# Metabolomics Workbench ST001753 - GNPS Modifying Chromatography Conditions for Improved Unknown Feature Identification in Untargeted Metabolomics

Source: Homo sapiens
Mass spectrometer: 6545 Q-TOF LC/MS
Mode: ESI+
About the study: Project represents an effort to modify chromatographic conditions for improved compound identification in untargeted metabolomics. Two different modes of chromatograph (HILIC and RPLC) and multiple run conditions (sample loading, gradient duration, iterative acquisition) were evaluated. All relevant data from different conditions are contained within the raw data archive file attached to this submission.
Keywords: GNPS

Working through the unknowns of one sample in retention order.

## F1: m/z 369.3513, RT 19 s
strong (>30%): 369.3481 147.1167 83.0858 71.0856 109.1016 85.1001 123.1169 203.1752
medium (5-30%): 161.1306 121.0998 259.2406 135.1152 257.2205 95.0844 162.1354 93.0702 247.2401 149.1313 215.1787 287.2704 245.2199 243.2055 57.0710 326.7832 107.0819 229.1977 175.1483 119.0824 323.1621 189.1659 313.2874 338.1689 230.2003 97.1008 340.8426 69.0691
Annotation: Mass differences fit C4H8 to 313.2874. By mass alone: 147.1167 C11H15+, 123.1169 C9H15+, 109.1016 C8H13+, 97.1008 C7H13+, 93.0702 C7H9+, 83.0858 C6H11+, 71.0856 C5H11+, 69.0691 C5H9+. Tentative formulas, best first: C27H45+ (score 0.44, explains 43%). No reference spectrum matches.

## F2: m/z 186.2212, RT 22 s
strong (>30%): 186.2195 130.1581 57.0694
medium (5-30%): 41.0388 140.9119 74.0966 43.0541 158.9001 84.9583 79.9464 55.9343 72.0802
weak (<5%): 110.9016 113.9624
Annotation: Mass differences fit C4H8 to 130.1581. Tentative formulas, best first: C12H28N+ (score 0.82, explains 59%). Top candidate: [M+H]+ of C12H27N. Under C12H28N+: main product ions: 130.1581 C8H20N+, 74.0966 C4H12N+, 72.0802 C4H10N+, 57.0694 C4H9+, 43.0541 C3H7+, 41.0388 C3H5+. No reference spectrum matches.

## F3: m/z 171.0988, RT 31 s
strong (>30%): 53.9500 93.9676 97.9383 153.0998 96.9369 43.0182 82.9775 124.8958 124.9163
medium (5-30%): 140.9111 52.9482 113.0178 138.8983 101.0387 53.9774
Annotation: Formula: undetermined. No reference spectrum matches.

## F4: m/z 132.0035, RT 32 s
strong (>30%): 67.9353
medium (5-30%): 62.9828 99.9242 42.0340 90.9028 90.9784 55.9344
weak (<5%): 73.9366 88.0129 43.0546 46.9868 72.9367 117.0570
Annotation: Likely inorganic or metal-containing ion. Confidence 0.80.

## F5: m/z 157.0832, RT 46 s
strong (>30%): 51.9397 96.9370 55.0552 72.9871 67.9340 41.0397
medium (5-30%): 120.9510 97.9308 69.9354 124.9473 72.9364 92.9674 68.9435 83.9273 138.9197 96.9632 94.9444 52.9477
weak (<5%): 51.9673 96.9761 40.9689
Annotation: Likely inorganic or metal-containing ion. A better scan would help confirm this. Confidence 0.78.

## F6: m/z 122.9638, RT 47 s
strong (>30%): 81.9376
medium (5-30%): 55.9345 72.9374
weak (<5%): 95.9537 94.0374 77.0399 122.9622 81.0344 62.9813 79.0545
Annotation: Likely inorganic or metal-containing ion. Confidence 0.80.

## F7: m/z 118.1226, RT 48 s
strong (>30%): 58.0653 [C3H8N+ (loss of C3H8O)] 59.0737 44.0499 [C2H6N+ (loss of C4H10O)] 100.1124 [C6H14N+ (loss of H2O)] 72.0810 [C4H10N+ (loss of C2H6O)] 45.0343 [C2H5O+ (loss of C4H11N)]
medium (5-30%): 74.0963 [C4H12N+ (loss of C2H4O)] 71.9281 72.9370 70.0644 [C4H8N+ (loss of C2H8O)] 67.9335 118.1235 [C6H16NO+ precursor] 71.9510 100.0773 85.9448
weak (<5%): 42.0343 [C2H4N+ (loss of C4H12O)] 68.9422 56.9418 68.9337 73.9367 90.0909 41.9781 74.0568 42.9838 43.0170
Annotation: [M+H]+ of C6H15NO, probably N,N-Diethylethanolamine, CCN(CC)CCO. Likely class: Organonitrogen compounds. Confidence 0.79.
Ranked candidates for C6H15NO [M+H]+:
  N,N-Diethylethanolamine, CCN(CC)CCO: 0.79
  not listed: 0.21

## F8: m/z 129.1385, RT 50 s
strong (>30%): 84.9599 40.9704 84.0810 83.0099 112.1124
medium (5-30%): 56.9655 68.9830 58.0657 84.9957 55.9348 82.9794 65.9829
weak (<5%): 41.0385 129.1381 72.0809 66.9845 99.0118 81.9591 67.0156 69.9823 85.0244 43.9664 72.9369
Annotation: The ion is C7H17N2+. May be an in-source fragment. Some main peaks are unassigned, so the spectrum may be mixed.

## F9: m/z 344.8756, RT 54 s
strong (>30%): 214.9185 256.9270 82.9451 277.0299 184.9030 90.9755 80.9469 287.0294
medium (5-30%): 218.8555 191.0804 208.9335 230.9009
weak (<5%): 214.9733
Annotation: Likely inorganic or metal-containing ion. Confidence 0.65.

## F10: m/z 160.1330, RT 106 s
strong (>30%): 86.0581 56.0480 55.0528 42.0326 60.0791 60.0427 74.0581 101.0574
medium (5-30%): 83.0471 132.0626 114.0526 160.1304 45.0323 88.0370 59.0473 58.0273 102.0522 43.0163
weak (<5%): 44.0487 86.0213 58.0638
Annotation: Tentative composition C8H18NO2+. This spectrum alone may not be enough to confirm it. Some main peaks are unassigned, so the spectrum may be mixed.

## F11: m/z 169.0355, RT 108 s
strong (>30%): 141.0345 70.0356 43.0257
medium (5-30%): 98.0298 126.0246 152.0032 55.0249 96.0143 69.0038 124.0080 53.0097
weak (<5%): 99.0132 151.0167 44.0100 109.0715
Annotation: The ion is C5H5N4O3+. Some main peaks are unassigned, so the spectrum may be mixed.

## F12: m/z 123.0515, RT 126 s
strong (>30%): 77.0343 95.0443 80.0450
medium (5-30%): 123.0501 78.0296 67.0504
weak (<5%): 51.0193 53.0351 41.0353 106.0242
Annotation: Mass differences fit HNCO to 80.0450, CH3NO to 78.0296. Formula: undetermined. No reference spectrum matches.

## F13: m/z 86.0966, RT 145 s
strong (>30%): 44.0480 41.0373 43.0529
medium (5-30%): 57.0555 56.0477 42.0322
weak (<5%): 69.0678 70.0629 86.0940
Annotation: The ion is C5H12N+. May be an in-source fragment.

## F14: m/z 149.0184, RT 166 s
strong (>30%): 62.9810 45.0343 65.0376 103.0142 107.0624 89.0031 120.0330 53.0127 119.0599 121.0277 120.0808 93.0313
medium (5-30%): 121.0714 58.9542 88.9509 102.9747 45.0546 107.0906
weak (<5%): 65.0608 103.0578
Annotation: Formula: undetermined. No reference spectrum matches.

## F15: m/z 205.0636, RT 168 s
strong (>30%): 85.0107 [C4H5S+ (loss of C3H8N2O3)] 102.0370 [C4H8NS+ (loss of C3H5NO3)] 102.0534
medium (5-30%): 116.0163 [C4H6NOS+ (loss of C3H7NO2)] 44.0494 [C2H6N+ (loss of C5H7NO3S)] 58.9939 [C2H3S+ (loss of C5H10N2O3)] 146.0507 76.0404 56.0496 [C3H6N+ (loss of C4H7NO3S)] 104.0152 86.0318 88.0213 [C3H6NS+ (loss of C4H7NO3)] 59.0676 186.9684 130.8892
weak (<5%): 135.0769 [C4H11N2O3+ (loss of C3H2S)] 128.1051 76.0223 [C2H6NS+ (loss of C5H7NO3)] 131.0693 [C6H11O3+ (loss of CH2N2S)] 162.0228 74.0218 131.9994 87.0260 75.0240 112.0369 68.0472 129.0109 157.0722
Annotation: C7H13N2O3S+; most likely C7H12N2O3S as [M+H]+. No structure assigned. Likely class: Carboxylic acids and derivatives. Confidence 0.75.
Ranked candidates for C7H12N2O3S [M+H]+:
  2-[(2-methyl-1,3-thiazolidine-4-carbonyl)amino]acetic acid, CC1NC(C(=O)NCC(=O)O)CS1: 0.24
  C=CSCC(N)C(=O)NCC(=O)O (in silico): 0.04
  not listed: 0.72

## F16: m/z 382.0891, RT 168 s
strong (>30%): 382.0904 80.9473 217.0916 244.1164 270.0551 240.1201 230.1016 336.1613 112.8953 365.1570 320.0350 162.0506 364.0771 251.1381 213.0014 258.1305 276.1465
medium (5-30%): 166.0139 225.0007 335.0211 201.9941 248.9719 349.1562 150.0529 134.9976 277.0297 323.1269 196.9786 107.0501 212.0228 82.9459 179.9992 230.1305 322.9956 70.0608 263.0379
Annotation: Tentative composition C15H21KNO8+. This ion alone may not settle the call.
